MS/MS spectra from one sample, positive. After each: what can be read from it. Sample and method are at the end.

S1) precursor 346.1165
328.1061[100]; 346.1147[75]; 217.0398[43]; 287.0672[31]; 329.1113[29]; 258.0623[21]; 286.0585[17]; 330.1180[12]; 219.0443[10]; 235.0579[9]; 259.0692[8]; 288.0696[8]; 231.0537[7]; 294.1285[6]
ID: Tentatively 3-oxociprofloxacin, O=C1CN(c2cc3c(cc2F)c(=O)c(C(=O)O)cn3C2CC2)CCN1 (C17H16FN3O4, [M+H]+). Likely class: Quinolines and derivatives. Estimated probability 0.67. Retention time: 272 s.
Peak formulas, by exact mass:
  259.0692 = C13H11N2O4+ loss of C4H6FN
  286.0585 = C14H9FN3O3+ loss of C3H8O
  287.0672 = C16H12FO4+ loss of CH5N3
  328.1061 = C17H15FN3O3+ loss of H2O
  346.1147 = precursor
Chance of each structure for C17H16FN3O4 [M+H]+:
  3-oxociprofloxacin, O=C1CN(c2cc3c(cc2F)c(=O)c(C(=O)O)cn3C2CC2)CCN1 (0.67)
  other (0.33)

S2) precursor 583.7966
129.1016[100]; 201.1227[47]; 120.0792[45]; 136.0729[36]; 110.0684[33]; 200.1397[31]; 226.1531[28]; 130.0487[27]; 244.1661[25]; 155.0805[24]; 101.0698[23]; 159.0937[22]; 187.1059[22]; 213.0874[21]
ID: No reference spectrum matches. No formula scored well. Small ions: 101.0698 C4H9N2O+. Retention time: 284 s.

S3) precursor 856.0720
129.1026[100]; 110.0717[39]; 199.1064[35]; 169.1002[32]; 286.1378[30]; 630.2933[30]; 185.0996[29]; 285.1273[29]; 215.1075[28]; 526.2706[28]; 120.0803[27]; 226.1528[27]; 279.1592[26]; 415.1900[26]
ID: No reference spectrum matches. No formula scored well. Retention time: 290 s.

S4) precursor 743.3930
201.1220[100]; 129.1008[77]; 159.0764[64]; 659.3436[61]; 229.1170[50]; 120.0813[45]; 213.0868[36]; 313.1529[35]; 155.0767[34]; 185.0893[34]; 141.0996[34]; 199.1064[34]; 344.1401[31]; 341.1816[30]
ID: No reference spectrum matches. No formula scored well. Retention time: 294 s.

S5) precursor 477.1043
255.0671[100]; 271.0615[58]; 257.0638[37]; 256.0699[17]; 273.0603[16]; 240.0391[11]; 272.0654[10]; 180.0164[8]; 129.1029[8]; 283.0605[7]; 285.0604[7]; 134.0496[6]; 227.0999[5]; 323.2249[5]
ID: Likely CN1C(=O)C(OC2OC(C(=O)O)C(O)C(O)C2O)N=C(c2ccccc2)c2cc(Cl)ccc21 or a close isomer (C22H21ClN2O8, [M+H]+). Estimated probability 0.73. Retention time: 306 s.
Peak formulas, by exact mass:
  227.0999 = C10H15N2O4+
  240.0391 = C11H11ClNO3+
  255.0671 = C15H12ClN2+
  257.0638 = C11H13O7+
  271.0615 = C15H12ClN2O+
Chance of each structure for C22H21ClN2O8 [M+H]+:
  CN1C(=O)C(OC2OC(C(=O)O)C(O)C(O)C2O)N=C(c2ccccc2)c2cc(Cl)ccc21 (0.73)
  other (0.27)

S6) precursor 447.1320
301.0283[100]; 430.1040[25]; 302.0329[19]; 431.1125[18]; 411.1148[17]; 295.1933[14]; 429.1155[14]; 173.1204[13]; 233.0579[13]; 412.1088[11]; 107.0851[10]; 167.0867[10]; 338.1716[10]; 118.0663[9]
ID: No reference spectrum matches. Ranked ion formulas (unconfirmed): C19H28ClN2O6S+ (87% of fragment height). Mass differences fit NH3 to 430.1040. Small ions: 107.0851 C8H11+. Retention time: 306 s.

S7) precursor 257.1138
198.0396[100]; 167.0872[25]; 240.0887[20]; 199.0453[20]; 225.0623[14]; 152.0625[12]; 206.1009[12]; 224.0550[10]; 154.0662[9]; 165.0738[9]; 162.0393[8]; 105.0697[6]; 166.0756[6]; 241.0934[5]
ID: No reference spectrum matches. Ranked ion formulas (unconfirmed): C12H21N2S2+ (70% of fragment height); C11H17N2O5+ (51% of fragment height). Mass differences fit C3H9N to 198.0396. Small ions: 105.0697 C8H9+. Retention time: 317 s.

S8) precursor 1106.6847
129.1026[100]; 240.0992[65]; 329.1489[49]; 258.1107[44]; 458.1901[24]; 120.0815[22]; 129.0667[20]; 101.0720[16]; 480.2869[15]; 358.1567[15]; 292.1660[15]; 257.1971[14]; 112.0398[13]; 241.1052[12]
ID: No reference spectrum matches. No formula scored well. Small ions: 112.0398 C5H6NO2+, 101.0720 C4H9N2O+. Retention time: 319 s.

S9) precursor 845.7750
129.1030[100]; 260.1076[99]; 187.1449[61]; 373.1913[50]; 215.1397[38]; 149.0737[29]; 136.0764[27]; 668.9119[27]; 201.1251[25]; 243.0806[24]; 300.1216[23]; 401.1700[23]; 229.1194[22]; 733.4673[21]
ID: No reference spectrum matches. No formula scored well. Retention time: 320 s.

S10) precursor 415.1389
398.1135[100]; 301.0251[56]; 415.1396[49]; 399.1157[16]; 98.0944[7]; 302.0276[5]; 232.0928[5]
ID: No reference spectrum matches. Ranked ion formulas (unconfirmed): C23H19N4O4+ (94% of fragment height). Mass differences fit NH3 to 398.1135. Small ions: 98.0944 C6H12N+. Retention time: 323 s.

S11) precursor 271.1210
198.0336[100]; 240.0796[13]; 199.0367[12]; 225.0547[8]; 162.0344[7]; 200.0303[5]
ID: Likely metal adduct ion. Estimated probability 0.65. Retention time: 323 s.

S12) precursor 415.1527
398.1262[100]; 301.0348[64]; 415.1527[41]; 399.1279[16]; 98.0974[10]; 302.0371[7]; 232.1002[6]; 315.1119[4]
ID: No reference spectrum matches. Ranked ion formulas (unconfirmed): C18H27N2O7S+ (93% of fragment height). Mass differences fit NH3 to 398.1262. Small ions: 98.0974 C6H12N+. Retention time: 324 s.

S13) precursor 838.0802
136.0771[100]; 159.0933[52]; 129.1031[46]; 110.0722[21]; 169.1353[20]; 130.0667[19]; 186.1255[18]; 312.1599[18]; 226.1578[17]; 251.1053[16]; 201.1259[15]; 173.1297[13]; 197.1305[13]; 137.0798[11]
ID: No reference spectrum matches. No formula scored well. Retention time: 325 s.

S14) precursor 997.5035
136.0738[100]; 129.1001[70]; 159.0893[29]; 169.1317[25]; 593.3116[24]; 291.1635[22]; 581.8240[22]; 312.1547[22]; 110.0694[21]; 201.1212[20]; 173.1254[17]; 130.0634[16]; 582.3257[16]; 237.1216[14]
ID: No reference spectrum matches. No formula scored well. Retention time: 327 s.

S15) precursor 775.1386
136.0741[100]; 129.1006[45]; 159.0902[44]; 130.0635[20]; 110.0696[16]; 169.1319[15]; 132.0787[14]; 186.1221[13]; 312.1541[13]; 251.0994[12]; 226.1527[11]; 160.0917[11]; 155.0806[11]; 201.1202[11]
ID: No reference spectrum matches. No formula scored well. Retention time: 328 s.

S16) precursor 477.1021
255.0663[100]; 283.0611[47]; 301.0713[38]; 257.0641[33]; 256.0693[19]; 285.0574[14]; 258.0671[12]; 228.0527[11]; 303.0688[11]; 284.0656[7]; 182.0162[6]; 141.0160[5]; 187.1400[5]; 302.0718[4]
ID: Tentatively CN1C(=O)C(OC2OC(C(=O)O)C(O)C(O)C2O)N=C(c2ccccc2)c2cc(Cl)ccc21 or a related isomer (C22H21ClN2O8, [M+H]+). Likely class: Organooxygen compounds. Estimated probability 0.70. Retention time: 329 s.
Peak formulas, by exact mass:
  141.0160 = C6H5O4+
  257.0641 = C11H13O7+
  285.0574 = C12H13O8+
  301.0713 = C16H14ClN2O2+
Chance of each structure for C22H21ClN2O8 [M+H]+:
  CN1C(=O)C(OC2OC(C(=O)O)C(O)C(O)C2O)N=C(c2ccccc2)c2cc(Cl)ccc21 (0.70)
  other (0.30)

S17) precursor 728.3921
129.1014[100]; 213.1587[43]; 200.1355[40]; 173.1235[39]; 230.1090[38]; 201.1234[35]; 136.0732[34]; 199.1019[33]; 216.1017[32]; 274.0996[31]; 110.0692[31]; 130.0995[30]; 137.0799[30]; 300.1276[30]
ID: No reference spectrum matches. No formula scored well. Retention time: 337 s.

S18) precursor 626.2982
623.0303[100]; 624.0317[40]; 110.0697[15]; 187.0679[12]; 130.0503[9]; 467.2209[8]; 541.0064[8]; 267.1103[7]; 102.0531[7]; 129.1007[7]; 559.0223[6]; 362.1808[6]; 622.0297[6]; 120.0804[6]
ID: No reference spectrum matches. No formula scored well. Small ions: 102.0531 C4H8NO2+. Retention time: 339 s.

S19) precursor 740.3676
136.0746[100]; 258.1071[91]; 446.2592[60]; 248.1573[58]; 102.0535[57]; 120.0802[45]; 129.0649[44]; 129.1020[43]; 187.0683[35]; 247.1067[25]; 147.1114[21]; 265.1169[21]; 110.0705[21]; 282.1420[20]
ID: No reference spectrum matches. No formula scored well. Small ions: 102.0535 C4H8NO2+. Retention time: 342 s.

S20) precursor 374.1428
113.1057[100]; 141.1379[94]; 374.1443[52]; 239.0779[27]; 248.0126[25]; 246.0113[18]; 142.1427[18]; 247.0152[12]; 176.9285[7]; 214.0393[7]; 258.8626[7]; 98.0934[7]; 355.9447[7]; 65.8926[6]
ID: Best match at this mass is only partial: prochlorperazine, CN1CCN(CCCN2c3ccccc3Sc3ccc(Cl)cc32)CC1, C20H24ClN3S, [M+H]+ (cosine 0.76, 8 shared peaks). No formula scored well. Small ions: 141.1379 C8H17N2+, 113.1057 C6H13N2+. Retention time: 352 s.

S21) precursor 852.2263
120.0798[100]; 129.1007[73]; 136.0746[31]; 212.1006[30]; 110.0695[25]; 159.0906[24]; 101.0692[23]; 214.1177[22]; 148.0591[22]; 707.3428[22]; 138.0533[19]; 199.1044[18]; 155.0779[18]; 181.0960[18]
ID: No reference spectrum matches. No formula scored well. Small ions: 101.0692 C4H9N2O+. Retention time: 354 s.

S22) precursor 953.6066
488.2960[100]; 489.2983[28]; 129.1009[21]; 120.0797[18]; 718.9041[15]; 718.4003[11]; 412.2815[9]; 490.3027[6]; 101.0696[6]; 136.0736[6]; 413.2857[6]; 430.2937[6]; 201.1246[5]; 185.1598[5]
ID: Ion formula probably C52H86N2NaO12+. Estimated probability 0.78. Retention time: 375 s.
Peak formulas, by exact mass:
  101.0696 = C4H9N2O+

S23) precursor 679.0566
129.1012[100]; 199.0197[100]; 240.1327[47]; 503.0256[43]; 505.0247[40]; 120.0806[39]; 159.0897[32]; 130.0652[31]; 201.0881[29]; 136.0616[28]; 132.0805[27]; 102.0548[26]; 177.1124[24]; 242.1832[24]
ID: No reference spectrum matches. No formula scored well. Mass differences fit C6H8O6 to 503.0256. Small ions: 132.0805 C9H10N+, 102.0548 C4H8NO2+. Retention time: 379 s.

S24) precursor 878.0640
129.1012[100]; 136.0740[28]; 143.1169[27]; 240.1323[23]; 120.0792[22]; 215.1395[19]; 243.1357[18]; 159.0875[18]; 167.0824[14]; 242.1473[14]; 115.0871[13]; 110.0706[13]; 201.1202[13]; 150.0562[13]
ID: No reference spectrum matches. No formula scored well. Small ions: 115.0871 C5H11N2O+. Retention time: 384 s.

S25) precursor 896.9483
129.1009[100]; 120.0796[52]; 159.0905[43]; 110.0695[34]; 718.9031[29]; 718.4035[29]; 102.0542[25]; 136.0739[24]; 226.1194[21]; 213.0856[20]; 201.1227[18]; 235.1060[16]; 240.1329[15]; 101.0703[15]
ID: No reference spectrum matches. No formula scored well. Small ions: 102.0542 C4H8NO2+, 101.0703 C4H9N2O+. Retention time: 385 s.

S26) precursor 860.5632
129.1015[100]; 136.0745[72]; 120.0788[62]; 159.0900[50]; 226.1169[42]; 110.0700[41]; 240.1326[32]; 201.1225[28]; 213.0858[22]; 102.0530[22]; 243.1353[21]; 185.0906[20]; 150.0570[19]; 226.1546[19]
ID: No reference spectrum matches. No formula scored well. Small ions: 102.0530 C4H8NO2+. Retention time: 388 s.

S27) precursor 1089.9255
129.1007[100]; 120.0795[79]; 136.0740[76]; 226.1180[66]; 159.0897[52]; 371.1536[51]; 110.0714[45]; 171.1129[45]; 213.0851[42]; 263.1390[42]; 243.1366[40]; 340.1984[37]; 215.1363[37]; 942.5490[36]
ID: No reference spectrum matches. No formula scored well. Retention time: 388 s.

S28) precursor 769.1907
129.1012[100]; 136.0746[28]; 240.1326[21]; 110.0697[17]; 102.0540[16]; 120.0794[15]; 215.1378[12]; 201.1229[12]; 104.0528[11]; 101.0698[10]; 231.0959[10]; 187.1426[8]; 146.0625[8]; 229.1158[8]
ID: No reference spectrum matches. No formula scored well. Small ions: 102.0540 C4H8NO2+, 101.0698 C4H9N2O+. Retention time: 389 s.

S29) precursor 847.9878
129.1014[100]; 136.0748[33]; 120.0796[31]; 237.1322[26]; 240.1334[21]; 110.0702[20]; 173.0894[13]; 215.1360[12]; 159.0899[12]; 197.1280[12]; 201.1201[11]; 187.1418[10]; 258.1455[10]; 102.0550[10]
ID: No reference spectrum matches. No formula scored well. Small ions: 102.0550 C4H8NO2+. Retention time: 391 s.

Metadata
Organism or sample type: Homo sapiens
Acquired on: maXis
Method: aqueous extract, maXis
Material: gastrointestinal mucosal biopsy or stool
Project: Human dataset
Keywords: Human, Gastrointestinal tract
